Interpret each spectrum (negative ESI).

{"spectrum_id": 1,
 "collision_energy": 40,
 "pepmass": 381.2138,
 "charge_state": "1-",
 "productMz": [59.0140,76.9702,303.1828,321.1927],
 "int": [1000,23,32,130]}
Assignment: Formula candidates: C17H33O9- (75% of fragment height). If C17H33O9-: fragment formulas: 321.1927 C15H29O7-, 59.0140 C2H3O2-. Neutral losses: C2H4O2 to 321.1927. It comes off at 14.1 min.

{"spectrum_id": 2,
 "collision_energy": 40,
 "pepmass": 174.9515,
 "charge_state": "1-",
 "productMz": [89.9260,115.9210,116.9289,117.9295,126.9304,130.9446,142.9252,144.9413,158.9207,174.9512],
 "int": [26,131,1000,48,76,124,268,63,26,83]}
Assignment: Reads as inorganic or metal-containing ion. (p = 0.80). It comes off at 14.1 min.

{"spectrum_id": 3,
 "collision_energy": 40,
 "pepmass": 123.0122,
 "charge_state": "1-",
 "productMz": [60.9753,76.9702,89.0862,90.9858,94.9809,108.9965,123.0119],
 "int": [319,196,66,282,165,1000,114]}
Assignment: Ion formula probably C3H7O3S-. (p = 0.63). It comes off at 14.1 min.
Peaks: 60.9753 CHOS- (loss of C2H6O2) | 76.9702 CHO2S- (loss of C2H6O) | 90.9858 C2H3O2S- (loss of CH4O) | 94.9809 CH3O3S- (loss of C2H4) | 108.9965 C2H5O3S- (loss of CH2) | 123.0119 C3H7O3S- (precursor)

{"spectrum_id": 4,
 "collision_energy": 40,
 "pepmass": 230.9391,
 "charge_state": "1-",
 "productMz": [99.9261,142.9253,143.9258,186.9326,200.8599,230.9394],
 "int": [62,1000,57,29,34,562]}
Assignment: Reads as inorganic or metal-containing ion. (p = 0.80). It comes off at 14.2 min.

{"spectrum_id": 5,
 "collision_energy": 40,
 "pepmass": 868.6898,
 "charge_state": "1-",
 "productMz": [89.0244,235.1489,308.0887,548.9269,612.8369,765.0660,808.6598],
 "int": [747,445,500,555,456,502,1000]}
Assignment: Ion formula probably C50H94NO10-. It comes off at 14.2 min.

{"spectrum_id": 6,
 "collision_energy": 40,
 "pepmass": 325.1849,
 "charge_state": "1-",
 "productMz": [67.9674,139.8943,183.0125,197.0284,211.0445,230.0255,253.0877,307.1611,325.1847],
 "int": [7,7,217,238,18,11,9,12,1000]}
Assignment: [M-H]- of C18H30O3S; a weak lead is 4-dodecan-6-ylbenzenesulfonic acid, CCCCCCC(CCCCC)c1ccc(S(=O)(=O)O)cc1 or something close to it. Class: Benzene and substituted derivatives. (p = 0.51). It comes off at 14.1 min.
Peaks: 183.0125 C8H7O3S- | 197.0284 C9H9O3S- | 211.0445 C10H11O3S- | 325.1847 C18H29O3S- (precursor)
Structure candidates for C18H30O3S [M-H]-, most likely first: 30% 4-dodecan-3-ylbenzenesulfonic acid, CCCCCCCCCC(CC)c1ccc(S(=O)(=O)O)cc1 | 9% 4-dodecan-2-ylbenzenesulfonic acid, CCCCCCCCCCC(C)c1ccc(S(=O)(=O)O)cc1 | 3% 4-dodecan-6-ylbenzenesulfonic acid, CCCCCCC(CCCCC)c1ccc(S(=O)(=O)O)cc1 | 3% 4-(4,6,8-trimethylnonan-3-yl)benzenesulfonic acid, CCC(c1ccc(S(=O)(=O)O)cc1)C(C)CC(C)CC(C)C | 55% other

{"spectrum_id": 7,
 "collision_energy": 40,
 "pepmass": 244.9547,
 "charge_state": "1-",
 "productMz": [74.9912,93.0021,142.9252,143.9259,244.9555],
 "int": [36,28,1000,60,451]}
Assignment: Reads as inorganic or metal-containing ion. This scan alone may not settle the call. (p = 0.78). It comes off at 14.2 min.

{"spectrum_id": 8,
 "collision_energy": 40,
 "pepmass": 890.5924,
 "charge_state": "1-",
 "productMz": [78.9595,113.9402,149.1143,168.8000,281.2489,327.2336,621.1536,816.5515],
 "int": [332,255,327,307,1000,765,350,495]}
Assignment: Ion C50H85NO10P-, likely [M+CH3COO]- of C48H82NO8P; structure open. Class: Glycerophospholipids. This scan alone may not settle the call. (p = 0.93). It comes off at 14.1 min.
Peaks: 78.9595 O3P- | 281.2489 C18H33O2- | 327.2336 C22H31O2-

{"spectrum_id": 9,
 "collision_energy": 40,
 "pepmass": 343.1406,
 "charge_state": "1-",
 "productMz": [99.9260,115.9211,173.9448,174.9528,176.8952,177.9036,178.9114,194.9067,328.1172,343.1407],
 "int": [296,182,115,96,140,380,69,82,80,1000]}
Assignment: Reads as metal adduct ion. (p = 0.76). It comes off at 14.1 min.

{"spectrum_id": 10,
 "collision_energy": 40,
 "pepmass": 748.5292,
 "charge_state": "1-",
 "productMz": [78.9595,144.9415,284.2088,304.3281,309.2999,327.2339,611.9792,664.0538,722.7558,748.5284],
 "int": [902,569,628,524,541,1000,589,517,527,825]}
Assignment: The ion is C43H75NO7P-. This scan alone may not settle the call. Some main peaks are unassigned, so the spectrum may be mixed. It comes off at 14.1 min.

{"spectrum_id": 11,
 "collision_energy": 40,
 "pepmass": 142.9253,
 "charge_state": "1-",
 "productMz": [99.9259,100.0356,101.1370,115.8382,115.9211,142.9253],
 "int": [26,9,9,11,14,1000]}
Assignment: Ion formula probably C3BrN2-. This scan alone may not settle the call. It comes off at 14.2 min.

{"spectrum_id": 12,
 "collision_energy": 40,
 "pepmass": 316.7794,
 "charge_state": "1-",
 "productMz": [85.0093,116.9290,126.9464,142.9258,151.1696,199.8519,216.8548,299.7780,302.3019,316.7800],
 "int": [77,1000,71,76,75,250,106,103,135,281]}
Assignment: Reads as inorganic or metal-containing ion. (p = 0.80). It comes off at 14.2 min.

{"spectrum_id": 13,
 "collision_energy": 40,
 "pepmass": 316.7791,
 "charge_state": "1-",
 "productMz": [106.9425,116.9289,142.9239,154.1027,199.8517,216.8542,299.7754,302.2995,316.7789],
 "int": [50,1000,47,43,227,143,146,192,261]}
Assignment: Reads as inorganic or metal-containing ion. (p = 0.80). It comes off at 14.0 min.

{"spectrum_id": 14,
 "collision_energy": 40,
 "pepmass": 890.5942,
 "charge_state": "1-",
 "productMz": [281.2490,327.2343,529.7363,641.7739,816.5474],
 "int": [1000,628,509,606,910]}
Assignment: Probably PC 40:7, C48H82NO8P, as [M+CH3COO]-. It comes off at 14.0 min.

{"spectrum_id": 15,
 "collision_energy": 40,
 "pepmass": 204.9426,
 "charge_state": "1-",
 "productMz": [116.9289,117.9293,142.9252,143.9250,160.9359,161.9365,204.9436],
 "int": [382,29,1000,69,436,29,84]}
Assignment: Reads as inorganic or metal-containing ion. (p = 0.80). It comes off at 14.2 min.

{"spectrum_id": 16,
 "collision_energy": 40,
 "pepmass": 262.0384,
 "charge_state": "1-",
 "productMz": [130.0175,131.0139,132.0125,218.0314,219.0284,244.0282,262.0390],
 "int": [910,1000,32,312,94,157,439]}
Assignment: Reads as metal adduct ion. (p = 0.60). It comes off at 14.2 min.

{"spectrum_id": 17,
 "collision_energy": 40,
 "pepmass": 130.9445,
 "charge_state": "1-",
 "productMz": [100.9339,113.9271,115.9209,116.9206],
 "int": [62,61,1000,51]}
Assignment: Reads as inorganic or metal-containing ion. (p = 0.80). It comes off at 14.0 min.

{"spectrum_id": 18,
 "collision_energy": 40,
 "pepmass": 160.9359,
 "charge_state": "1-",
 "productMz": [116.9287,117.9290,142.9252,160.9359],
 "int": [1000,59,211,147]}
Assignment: Reads as inorganic or metal-containing ion. (p = 0.80). It comes off at 14.1 min.

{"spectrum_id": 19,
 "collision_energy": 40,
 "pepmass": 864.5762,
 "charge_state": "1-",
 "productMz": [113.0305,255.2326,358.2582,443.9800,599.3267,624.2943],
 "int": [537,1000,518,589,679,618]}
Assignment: Ion formula probably C48H83NO10P-. This scan alone may not settle the call. It comes off at 14.0 min.

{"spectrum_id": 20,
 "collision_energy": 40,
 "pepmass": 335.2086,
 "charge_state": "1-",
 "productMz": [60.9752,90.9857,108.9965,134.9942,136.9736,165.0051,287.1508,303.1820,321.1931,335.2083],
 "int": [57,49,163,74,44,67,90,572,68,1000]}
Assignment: Formula candidates: C16H31O7- (53% of fragment height). Top candidate: [M-H]- of C16H32O7. If C16H31O7-: fragment formulas: 321.1931 C15H29O7-, 303.1820 C15H27O6-, 287.1508 C14H23O6-, 165.0051 C4H5O7-, 136.9736 C2HO7-, 134.9942 C3H3O6-. Neutral losses: CH4O to 303.1820. It comes off at 14.1 min.

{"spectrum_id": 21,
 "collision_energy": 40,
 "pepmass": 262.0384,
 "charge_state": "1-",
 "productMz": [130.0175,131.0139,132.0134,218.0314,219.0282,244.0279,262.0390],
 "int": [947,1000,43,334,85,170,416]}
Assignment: Reads as metal adduct ion. (p = 0.60). It comes off at 14.0 min.

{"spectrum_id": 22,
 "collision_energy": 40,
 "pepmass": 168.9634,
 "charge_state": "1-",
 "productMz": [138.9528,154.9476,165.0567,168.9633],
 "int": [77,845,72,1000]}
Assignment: Reads as inorganic or metal-containing ion. This scan alone may not settle the call. (p = 0.78). It comes off at 14.1 min.

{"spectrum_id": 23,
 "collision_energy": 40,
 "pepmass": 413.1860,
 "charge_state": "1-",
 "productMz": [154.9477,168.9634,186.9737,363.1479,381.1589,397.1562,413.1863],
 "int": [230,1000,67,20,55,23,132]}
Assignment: Formula candidates: C17H33O9S- (47% of fragment height). It comes off at 14.1 min.

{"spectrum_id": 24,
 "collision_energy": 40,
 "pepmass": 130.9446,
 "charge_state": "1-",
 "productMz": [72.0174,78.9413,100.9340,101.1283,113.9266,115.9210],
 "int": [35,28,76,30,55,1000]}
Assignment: Reads as inorganic or metal-containing ion. (p = 0.80). It comes off at 14.2 min.

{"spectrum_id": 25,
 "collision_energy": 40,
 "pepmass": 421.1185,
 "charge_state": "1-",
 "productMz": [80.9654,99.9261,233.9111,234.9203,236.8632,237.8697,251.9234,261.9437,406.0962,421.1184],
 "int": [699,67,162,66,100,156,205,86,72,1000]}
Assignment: Formula candidates: C17H25O10S- (30% of fragment height). It comes off at 14.2 min.

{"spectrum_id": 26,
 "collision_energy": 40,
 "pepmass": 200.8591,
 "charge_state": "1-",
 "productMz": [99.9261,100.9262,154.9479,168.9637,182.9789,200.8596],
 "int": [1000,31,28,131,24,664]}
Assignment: Reads as inorganic or metal-containing ion. (p = 0.80). It comes off at 14.1 min.

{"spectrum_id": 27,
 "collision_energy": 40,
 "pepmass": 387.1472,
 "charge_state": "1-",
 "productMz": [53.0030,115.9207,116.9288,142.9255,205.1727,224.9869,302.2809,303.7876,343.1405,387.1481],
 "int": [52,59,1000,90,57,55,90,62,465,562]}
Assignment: Reads as iron adduct ion (FeC17H31O6-). (p = 0.52). It comes off at 14.1 min.

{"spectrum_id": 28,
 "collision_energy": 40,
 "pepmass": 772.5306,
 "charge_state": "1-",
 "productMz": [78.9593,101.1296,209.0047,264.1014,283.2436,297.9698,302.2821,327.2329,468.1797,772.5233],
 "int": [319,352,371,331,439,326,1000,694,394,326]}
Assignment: Ion formula probably C45H75NO7P-. It comes off at 14.0 min.

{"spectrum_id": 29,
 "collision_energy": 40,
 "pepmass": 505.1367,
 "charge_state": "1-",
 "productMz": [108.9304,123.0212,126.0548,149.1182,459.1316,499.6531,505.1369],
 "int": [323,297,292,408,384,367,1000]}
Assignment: Ion formula probably C24H25O12-. It comes off at 14.1 min.

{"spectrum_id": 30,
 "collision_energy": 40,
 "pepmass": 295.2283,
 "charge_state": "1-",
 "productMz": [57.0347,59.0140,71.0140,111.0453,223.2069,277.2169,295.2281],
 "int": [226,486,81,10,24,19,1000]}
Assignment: A weak lead: FA 18:2;O, C18H32O3, [M-H]-. (p = 0.63). It comes off at 14.1 min.
Peaks: 57.0347 C3H5O- | 59.0140 C2H3O2- | 71.0140 C3H3O2- | 223.2069 C15H27O- (loss of C3H4O2) | 295.2281 C18H31O3- (precursor)

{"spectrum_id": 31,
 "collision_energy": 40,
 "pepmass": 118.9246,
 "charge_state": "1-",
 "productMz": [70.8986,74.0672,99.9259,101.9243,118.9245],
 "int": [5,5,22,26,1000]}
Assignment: Reads as inorganic or metal-containing ion. (p = 0.65). It comes off at 14.1 min.

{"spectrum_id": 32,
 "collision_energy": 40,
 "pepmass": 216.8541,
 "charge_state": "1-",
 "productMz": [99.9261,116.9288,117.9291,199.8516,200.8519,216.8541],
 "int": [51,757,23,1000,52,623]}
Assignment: Reads as inorganic or metal-containing ion. (p = 0.80). It comes off at 14.2 min.

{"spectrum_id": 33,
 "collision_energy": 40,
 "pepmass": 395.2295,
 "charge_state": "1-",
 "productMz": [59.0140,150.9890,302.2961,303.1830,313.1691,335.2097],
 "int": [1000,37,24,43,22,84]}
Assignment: Formula candidates: C18H35O9- (62% of fragment height). If C18H35O9-: main product ions: 303.1830 C15H27O6-, 59.0140 C2H3O2-. It comes off at 14.0 min.

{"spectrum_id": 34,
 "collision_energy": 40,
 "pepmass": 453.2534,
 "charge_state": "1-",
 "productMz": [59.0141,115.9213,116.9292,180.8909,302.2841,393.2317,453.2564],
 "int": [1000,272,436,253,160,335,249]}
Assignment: Neutral losses: C2H4O2 to 393.2317. It comes off at 14.1 min.

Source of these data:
Species: Mus musculus
MS platform: Thermo Q Exactive HF hybrid Orbitrap
Run details: strain: FVB129 (wild-type control for FMR1); genotype: wild type; material: anterior cingulate cortex; sample source: Anterior Cingulate Cortex; treatment: WT; chromatography: Reversed phase; Thermo Hypersil GOLD aQ (100 x 2.1mm,1.9um)
Dataset: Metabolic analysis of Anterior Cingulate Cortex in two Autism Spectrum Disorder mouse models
